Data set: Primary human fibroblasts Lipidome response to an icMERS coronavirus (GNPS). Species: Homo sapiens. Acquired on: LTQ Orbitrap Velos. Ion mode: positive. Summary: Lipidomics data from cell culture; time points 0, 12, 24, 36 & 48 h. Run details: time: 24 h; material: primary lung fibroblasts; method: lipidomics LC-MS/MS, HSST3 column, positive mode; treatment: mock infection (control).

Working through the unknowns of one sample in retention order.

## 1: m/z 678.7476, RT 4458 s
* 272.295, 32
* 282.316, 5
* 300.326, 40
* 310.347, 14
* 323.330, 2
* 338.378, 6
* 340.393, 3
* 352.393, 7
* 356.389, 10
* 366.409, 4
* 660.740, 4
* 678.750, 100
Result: Ranked ion formulas (unconfirmed): C46H96NO+ (score 0.44, explains 98%).

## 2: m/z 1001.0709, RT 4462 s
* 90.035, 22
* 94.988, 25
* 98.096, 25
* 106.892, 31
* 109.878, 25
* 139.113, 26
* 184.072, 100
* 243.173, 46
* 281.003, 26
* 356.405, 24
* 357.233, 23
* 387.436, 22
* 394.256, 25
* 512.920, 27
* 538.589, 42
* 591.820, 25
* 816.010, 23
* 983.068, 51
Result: Losses from the precursor: H2O to 983.068. Small ions: 139.113 C9H15O+, 98.096 C6H12N+, 90.035 C6H4N+.

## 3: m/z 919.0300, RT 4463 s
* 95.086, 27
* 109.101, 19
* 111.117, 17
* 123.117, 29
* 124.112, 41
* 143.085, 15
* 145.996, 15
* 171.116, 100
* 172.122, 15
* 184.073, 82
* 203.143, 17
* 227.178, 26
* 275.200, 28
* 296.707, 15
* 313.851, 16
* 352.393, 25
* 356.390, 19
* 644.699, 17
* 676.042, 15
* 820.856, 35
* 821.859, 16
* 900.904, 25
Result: Small ions: 124.112 C8H14N+, 123.117 C9H15+, 111.117 C8H15+, 109.101 C8H13+, 95.086 C7H11+.

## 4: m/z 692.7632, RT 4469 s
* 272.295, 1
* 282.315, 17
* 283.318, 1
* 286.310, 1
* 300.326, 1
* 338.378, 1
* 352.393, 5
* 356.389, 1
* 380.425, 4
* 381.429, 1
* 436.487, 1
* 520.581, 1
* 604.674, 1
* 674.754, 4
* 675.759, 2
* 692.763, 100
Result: Likely inorganic or metal-containing ion. A better scan would help confirm this. Confidence 0.78.

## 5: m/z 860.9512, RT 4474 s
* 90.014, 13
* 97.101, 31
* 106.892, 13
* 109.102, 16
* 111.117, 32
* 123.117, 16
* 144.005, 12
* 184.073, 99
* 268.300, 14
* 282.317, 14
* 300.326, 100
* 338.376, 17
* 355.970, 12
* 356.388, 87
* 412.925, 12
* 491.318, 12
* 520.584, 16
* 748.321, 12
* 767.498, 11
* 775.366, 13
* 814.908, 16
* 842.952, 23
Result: Losses from the precursor: C2H6O to 814.908. Small ions: 123.117 C9H15+, 111.117 C8H15+, 109.102 C8H13+, 97.101 C7H13+.

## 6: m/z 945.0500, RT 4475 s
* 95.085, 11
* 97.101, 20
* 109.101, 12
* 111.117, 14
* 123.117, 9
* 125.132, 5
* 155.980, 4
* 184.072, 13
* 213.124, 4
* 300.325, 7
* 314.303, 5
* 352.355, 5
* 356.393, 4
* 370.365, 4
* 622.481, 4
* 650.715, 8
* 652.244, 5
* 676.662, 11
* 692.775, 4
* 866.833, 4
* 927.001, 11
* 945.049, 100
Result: Small ions: 125.132 C9H17+, 123.117 C9H15+, 111.117 C8H15+, 109.101 C8H13+, 97.101 C7H13+, 95.085 C7H11+.

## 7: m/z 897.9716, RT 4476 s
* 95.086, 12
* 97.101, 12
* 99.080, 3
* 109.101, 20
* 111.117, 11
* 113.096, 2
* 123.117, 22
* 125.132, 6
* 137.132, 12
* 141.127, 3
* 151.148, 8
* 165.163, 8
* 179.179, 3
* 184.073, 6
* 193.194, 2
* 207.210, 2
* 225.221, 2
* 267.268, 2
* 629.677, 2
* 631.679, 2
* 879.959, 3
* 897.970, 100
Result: Losses from the precursor: H2O to 879.959. Small ions: 151.148 C11H19+, 137.132 C10H17+, 125.132 C9H17+, 123.117 C9H15+, 111.117 C8H15+, 109.101 C8H13+, 97.101 C7H13+, 95.086 C7H11+.

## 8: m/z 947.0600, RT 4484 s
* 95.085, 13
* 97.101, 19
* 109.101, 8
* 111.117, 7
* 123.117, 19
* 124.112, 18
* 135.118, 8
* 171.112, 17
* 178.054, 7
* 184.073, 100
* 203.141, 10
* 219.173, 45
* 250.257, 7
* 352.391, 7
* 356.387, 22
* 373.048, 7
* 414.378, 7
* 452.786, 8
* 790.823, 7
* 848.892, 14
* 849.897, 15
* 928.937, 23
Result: Small ions: 124.112 C8H14N+, 123.117 C9H15+, 111.117 C8H15+, 109.101 C8H13+, 97.101 C7H13+.

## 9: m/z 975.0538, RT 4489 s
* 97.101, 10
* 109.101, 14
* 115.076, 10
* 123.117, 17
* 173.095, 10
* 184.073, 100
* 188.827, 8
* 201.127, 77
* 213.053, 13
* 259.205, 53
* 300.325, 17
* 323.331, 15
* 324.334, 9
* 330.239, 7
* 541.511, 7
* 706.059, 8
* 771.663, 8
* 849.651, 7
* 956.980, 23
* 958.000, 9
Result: Small ions: 123.117 C9H15+, 109.101 C8H13+, 97.101 C7H13+.

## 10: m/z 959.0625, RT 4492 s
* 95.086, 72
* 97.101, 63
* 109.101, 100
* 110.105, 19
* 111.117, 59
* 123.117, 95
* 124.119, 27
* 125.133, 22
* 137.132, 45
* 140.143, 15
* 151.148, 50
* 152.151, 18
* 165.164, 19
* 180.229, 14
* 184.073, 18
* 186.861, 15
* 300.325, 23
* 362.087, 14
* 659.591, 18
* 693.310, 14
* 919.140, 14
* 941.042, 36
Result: Small ions: 165.164 C12H21+, 151.148 C11H19+, 140.143 C9H18N+, 137.132 C10H17+, 125.133 C9H17+, 123.117 C9H15+, 111.117 C8H15+, 109.101 C8H13+, 97.101 C7H13+, 95.086 C7H11+.

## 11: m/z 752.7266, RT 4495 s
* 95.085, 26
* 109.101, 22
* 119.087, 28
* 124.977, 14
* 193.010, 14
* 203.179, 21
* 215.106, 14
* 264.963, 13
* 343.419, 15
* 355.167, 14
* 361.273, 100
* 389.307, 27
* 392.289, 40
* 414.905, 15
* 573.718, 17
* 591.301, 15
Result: Ion formula probably C51H94NO2+.

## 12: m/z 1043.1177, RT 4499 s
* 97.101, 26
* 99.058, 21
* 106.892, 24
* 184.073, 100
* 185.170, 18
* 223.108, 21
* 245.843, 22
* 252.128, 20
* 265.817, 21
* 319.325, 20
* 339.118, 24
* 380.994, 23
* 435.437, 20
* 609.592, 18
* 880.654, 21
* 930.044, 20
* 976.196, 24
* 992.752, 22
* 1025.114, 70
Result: Losses from the precursor: H2O to 1025.114. Small ions: 97.101 C7H13+.

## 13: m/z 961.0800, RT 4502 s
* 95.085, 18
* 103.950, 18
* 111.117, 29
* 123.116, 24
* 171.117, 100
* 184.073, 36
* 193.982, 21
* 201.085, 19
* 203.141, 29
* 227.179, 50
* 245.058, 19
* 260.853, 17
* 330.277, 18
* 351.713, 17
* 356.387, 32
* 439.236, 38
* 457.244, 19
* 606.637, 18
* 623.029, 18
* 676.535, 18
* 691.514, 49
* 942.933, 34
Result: Small ions: 171.117 C13H15+, 111.117 C8H15+, 95.085 C7H11+.

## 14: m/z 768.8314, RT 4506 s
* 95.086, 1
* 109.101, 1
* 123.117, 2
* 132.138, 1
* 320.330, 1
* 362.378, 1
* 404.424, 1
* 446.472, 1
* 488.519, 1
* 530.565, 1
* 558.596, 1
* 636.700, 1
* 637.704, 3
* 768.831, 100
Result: Small ions: 132.138 C7H18NO+, 123.117 C9H15+, 109.101 C8H13+, 95.086 C7H11+.

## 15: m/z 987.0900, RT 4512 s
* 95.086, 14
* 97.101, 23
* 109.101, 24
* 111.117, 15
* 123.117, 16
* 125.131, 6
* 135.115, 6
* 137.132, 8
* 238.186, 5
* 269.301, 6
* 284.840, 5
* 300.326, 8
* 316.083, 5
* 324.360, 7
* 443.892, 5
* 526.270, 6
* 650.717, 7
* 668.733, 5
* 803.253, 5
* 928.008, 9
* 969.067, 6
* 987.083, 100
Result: Small ions: 125.131 C9H17+, 123.117 C9H15+, 111.117 C8H15+, 109.101 C8H13+, 97.101 C7H13+, 95.086 C7H11+.
